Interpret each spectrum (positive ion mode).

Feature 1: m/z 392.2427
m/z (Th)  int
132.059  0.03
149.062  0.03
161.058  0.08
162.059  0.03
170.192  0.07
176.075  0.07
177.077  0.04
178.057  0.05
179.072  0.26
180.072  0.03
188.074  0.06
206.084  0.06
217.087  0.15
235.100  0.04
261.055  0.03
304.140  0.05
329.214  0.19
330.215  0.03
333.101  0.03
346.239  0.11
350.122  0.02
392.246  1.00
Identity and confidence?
Ion formula probably C22H34NO5+. Confidence 0.65. RT = 4.3 min.
Peaks: 392.246 = C22H34NO5+ (precursor); 346.239 = C21H32NO3+ loss of CH2O2; 329.214 = C21H29O3+ loss of CH5NO2; 217.087 = C13H13O3+; 179.072 = C10H11O3+; 177.077 = C7H13O5+; 170.192 = C11H24N+; 161.058 = C10H9O2+

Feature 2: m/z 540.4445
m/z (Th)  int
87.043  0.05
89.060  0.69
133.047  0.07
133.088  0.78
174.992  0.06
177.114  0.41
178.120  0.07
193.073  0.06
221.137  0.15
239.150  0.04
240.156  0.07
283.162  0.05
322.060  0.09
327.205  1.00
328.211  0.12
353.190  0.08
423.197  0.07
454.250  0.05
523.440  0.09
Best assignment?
The ion is C28H62NO8+. Likely class: Organooxygen compounds. Confidence 0.98. RT = 4.6 min.
Peaks: 239.150 = C10H23O6+; 87.043 = C4H7O2+

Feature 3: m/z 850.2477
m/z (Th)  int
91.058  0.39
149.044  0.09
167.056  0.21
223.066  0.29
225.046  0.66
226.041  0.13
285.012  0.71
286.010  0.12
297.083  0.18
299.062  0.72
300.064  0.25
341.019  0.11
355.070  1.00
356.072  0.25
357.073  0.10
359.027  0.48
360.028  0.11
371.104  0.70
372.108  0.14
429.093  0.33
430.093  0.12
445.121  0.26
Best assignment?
Likely siloxane background ion. Confidence 0.95. RT = 6.1 min

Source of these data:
Acquired on: Maxis II HD Bruker q-TOF
Study design: A spectral library of natural product standards from the NIH NGC collection, analysed by untargeted LC-MS/MS in positive ionization mode. Each run is a pooled well of pure compounds from a 96-well plate, so there are no experimental groups to compare.
Material: 5-[2-(4-hydroxy-3-methoxyphenyl)ethyl]benzene-1,3-diol
Run type: standard
Title: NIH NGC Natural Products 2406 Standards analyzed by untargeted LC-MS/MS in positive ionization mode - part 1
Keywords: Natural Products, NIH, Standards, Spectral libraries, Pure compounds
